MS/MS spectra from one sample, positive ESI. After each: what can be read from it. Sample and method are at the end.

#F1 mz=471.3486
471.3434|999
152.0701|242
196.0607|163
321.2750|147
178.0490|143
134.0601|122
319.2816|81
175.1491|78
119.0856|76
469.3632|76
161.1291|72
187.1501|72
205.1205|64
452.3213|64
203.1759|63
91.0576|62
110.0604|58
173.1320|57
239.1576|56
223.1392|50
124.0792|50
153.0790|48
By mass alone: 173.1320 C13H17+, 119.0856 C9H11+, 110.0604 C6H8NO+. Eluted at 8.3 min.

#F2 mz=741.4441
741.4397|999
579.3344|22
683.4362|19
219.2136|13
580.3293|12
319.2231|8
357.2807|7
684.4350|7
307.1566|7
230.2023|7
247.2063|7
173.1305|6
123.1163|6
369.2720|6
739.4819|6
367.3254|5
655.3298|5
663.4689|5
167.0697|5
Best ion formula, uncertain: C37H66NaO13+. This ion alone may not settle the call. Eluted at 8.4 min.
Peak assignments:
- 123.1163 C9H15+
- 167.0697 C9H11O3+
- 230.2023 C17H26+•
- 247.2063 C17H27O+
- 319.2231 C18H32NaO3+
- 357.2807 C24H37O2+
- 579.3344 C26H52NaO12+ loss of C11H14O
- 655.3298 C31H52NaO13+ loss of C6H14
- 741.4397 C37H66NaO13+ precursor

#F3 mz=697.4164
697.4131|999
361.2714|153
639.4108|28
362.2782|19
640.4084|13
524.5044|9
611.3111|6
Ion C35H62NaO12+, likely [M+Na]+ of C35H62O12; structure open. This ion alone may not settle the call. Eluted at 8.5 min.
Peak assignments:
- 361.2714 C21H38NaO3+
- 697.4131 C35H62NaO12+ precursor

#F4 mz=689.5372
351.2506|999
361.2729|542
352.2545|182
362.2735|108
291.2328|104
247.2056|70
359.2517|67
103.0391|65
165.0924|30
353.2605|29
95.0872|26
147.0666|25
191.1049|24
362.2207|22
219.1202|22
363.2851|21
Best ion formula, uncertain: C40H74NaO7+. Eluted at 8.5 min.
Peak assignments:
- 103.0391 C4H7O3+
- 247.2056 C17H27O+
- 291.2328 C19H31O2+
- 351.2506 C19H36NaO4+

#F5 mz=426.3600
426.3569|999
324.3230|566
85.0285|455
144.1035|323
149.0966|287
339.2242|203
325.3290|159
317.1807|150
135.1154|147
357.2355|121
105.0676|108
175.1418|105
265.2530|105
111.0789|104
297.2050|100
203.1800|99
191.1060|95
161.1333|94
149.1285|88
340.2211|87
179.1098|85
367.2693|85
Best ion formula, uncertain: C25H48NO4+. Eluted at 8.5 min.

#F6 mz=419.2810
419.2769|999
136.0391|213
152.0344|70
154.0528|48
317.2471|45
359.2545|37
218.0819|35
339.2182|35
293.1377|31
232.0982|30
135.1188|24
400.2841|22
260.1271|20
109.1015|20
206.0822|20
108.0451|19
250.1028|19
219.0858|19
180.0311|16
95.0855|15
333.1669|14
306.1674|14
By mass alone: 109.1015 C8H13+, 108.0451 C6H6NO+, 95.0855 C7H11+. Eluted at 8.6 min.

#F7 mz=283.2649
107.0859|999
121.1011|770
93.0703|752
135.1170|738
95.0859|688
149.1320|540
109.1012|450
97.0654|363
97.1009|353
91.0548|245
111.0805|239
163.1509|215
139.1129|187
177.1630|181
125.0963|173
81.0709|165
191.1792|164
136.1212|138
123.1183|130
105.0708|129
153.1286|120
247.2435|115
Ion C18H35O2+, likely [M+H]+ of C18H34O2; structure open. Class: Fatty Acyls. Eluted at 8.6 min.
Peak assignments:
- 81.0709 C6H9+
- 91.0548 C7H7+ loss of C11H28O2
- 93.0703 C7H9+ loss of C11H26O2
- 95.0859 C7H11+ loss of C11H24O2
- 97.0654 C6H9O+ loss of C12H26O
- 97.1009 C7H13+ loss of C11H22O2
- 105.0708 C8H9+ loss of C10H26O2
- 107.0859 C8H11+ loss of C10H24O2
- 109.1012 C8H13+ loss of C10H22O2
- 111.0805 C7H11O+ loss of C11H24O
- 121.1011 C9H13+ loss of C9H22O2
- 125.0963 C8H13O+ loss of C10H22O
- 135.1170 C10H15+ loss of C8H20O2
- 139.1129 C9H15O+ loss of C9H20O
- 149.1320 C11H17+ loss of C7H18O2
- 247.2435 C18H31+ loss of 2 H2O

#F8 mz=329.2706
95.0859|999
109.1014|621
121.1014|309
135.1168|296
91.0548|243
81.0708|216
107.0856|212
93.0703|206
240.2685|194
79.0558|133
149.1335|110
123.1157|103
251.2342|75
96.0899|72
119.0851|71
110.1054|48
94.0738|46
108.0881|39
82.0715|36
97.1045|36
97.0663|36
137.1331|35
Tentatively 1,2-dihydroxyheptadec-16-en-4-yl acetate, C=CCCCCCCCCCCCC(CC(O)CO)OC(C)=O or a related isomer (C19H36O4, [M+H]+). Class: Fatty Acyls. Eluted at 8.6 min.
Peak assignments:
- 81.0708 C6H9+
- 91.0548 C7H7+
- 93.0703 C7H9+
- 95.0859 C7H11+
- 107.0856 C8H11+
- 109.1014 C8H13+
- 119.0851 C9H11+
- 121.1014 C9H13+
- 135.1168 C10H15+ loss of C9H22O4
- 149.1335 C11H17+ loss of C8H20O4
Structure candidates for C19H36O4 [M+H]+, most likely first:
- Avocadene 1-acetate, C=CCCCCCCCCCCCC(O)CC(O)COC(C)=O, p=30%
- 1,5-dihydroxyheptadec-16-en-3-yl acetate, C=CCCCCCCCCCCC(O)CC(CCO)OC(C)=O, p=11%
- 1,2-dihydroxyheptadec-16-en-4-yl acetate, C=CCCCCCCCCCCCC(CC(O)CO)OC(C)=O, p=7%
- [(3R,5R)-1,3-dihydroxyheptadec-16-en-5-yl] acetate, C=CCCCCCCCCCCC(CC(O)CCO)OC(C)=O, p=7%
- 3,5-dihydroxyheptadec-16-enyl acetate, C=CCCCCCCCCCCC(O)CC(O)CCOC(C)=O, p=4%
- none of these, p=41%

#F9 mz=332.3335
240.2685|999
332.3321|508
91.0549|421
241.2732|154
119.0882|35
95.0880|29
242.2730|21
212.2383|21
Tentatively Benzyl-dimethyl-tetradecylammonium, CCCCCCCCCCCCCC[N+](C)(C)Cc1ccccc1 or a related isomer (C23H42N, [M]+). This scan alone may not settle the call. Eluted at 8.7 min.
Peak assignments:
- 91.0549 C7H7+
- 240.2685 C16H34N+ loss of C7H8
- 332.3321 C23H42N+ precursor
Structure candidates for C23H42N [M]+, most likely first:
- Benzyl-dimethyl-tetradecylammonium, CCCCCCCCCCCCCC[N+](C)(C)Cc1ccccc1, p=26%
- none of these, p=74%

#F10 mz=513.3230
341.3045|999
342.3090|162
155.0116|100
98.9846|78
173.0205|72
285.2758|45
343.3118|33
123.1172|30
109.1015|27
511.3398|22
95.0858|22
Likely the lipid LPG 18:0 (C24H49O9P, [M+H]+). Eluted at 8.7 min.
Peak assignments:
- 98.9846 H4O4P+
- 173.0205 C3H10O6P+
- 341.3045 C21H41O3+ loss of C3H9O6P

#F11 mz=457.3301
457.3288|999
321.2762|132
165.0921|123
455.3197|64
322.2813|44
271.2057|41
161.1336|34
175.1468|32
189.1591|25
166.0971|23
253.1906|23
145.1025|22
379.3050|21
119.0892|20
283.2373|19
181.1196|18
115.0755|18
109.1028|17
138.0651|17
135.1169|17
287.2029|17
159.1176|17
By mass alone: 159.1176 C12H15+, 135.1169 C10H15+, 115.0755 C6H11O2+. Eluted at 8.7 min.

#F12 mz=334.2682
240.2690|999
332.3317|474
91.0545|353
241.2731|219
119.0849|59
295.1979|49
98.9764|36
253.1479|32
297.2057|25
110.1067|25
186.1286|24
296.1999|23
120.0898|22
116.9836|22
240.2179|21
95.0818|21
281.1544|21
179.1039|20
By mass alone: 119.0849 C9H11+, 91.0545 C7H7+. Commonly read as 91.0545 (benzyl or tropylium), though other structures fit. Eluted at 8.8 min.

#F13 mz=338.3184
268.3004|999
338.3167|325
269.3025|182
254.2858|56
Tentative formulas, best first: C20H40N3O+ (55% of fragment height). The first would be C20H39N3O as [M+H]+. Assuming C20H40N3O+: assigned ions: 268.3004 C18H38N+, 254.2858 C17H36N+. Eluted at 8.8 min.

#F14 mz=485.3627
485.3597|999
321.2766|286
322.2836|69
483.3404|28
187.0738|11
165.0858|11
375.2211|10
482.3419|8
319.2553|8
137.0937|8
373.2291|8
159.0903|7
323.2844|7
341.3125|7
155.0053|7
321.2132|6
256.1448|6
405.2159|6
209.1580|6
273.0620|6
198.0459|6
Ion C29H50NaO4+, likely [M+Na]+ of C29H50O4; structure open. Class: Prenol lipids. This ion alone may not settle the call. Eluted at 8.9 min.
Peak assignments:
- 321.2766 C19H38NaO2+ loss of C10H12O2
- 485.3597 C29H50NaO4+ precursor

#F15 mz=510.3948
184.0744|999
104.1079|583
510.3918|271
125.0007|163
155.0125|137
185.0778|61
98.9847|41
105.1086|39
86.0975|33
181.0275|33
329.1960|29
Likely the lipid LPC O-18:0 (C26H56NO6P, [M+H]+). Eluted at 8.9 min.
Peak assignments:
- 98.9847 H4O4P+
- 104.1079 C5H14NO+
- 125.0007 C2H6O4P+
- 184.0744 C5H15NO4P+
- 510.3918 C26H57NO6P+ precursor

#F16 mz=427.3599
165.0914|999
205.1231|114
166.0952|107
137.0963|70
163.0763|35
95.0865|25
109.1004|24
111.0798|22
Ion C29H47O2+, likely [M+H]+ of C29H46O2; structure open. Class: Prenol lipids. Eluted at 9.0 min.
Peak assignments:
- 137.0963 C9H13O+
- 165.0914 C10H13O2+
- 205.1231 C13H17O2+
Structure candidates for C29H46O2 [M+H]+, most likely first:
- CC(C)=CCCC(C)=CCCC(C)CCCC1(C)CCc2c(C)c(O)c(C)c(C)c2O1, p=30%
- CC(C)=CCCC(C)=CCCC(C)=CCCC(C)CCc1c(C)c(O)c(C)c(C)c1O, p=8%
- none of these, p=62%

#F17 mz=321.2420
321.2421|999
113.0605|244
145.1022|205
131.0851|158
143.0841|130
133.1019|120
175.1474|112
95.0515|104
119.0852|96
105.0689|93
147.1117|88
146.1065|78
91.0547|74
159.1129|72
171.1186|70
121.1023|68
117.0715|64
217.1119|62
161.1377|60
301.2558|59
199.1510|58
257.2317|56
Best ion formula, uncertain: C18H34NaO3+. This scan alone may not settle the call. Eluted at 9.0 min.

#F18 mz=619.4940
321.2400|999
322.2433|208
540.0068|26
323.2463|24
Best ion formula, uncertain: C36H68NaO6+. Eluted at 9.0 min.
Peak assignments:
- 321.2400 C18H34NaO3+

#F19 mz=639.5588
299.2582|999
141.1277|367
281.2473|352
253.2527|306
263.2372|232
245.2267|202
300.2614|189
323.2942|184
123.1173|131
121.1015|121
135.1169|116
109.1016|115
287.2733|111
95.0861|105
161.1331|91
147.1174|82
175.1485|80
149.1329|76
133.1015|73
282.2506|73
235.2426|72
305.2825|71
Tentative formulas, best first: C39H75O6+ (91% of fragment height). The first would be C39H74O6 as [M+H]+. Assuming C39H75O6+: fragments: 323.2942 C21H39O2+, 299.2582 C18H35O3+, 287.2733 C21H35+, 281.2473 C18H33O2+, 263.2372 C18H31O+, 253.2527 C17H33O+, 245.2267 C18H29+, 235.2426 C17H31+, 175.1485 C13H19+, 161.1331 C12H17+, 149.1329 C11H17+, 147.1174 C11H15+, 141.1277 C9H17O+, 135.1169 C10H15+, 133.1015 C10H13+, 123.1173 C9H15+, 121.1015 C9H13+, 109.1016 C8H13+, 95.0861 C7H11+. Eluted at 9.1 min.

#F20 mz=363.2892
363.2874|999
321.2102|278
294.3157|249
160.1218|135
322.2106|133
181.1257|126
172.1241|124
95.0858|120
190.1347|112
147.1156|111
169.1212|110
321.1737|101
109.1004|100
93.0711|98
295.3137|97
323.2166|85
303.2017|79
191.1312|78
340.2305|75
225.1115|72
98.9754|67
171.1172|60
Ion formula C21H40NaO3+; adduct and structure open. This ion alone may not settle the call. Eluted at 9.1 min.

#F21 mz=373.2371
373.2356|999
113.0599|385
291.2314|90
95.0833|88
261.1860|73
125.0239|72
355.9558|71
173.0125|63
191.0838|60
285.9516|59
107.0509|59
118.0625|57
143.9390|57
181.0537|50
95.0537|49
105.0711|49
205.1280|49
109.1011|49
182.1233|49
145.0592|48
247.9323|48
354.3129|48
Best ion formula, uncertain: C21H34NaO4+. Eluted at 9.1 min.

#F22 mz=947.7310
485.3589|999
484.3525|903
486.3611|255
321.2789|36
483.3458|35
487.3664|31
Best ion formula, uncertain: C58H100NaO8+. This ion alone may not settle the call. Eluted at 9.2 min.
Peak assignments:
- 484.3525 C29H49NaO4+•
- 485.3589 C29H50NaO4+

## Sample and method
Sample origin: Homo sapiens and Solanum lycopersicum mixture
Acquired on: maXis
Sample metadata: serum percent: 0; material: mixture of human serum (NIST SRM 1950), human fecal extracts and tomato seedling extract; extract: 70/30 methanol/water, SPE Oasis HLB
Study: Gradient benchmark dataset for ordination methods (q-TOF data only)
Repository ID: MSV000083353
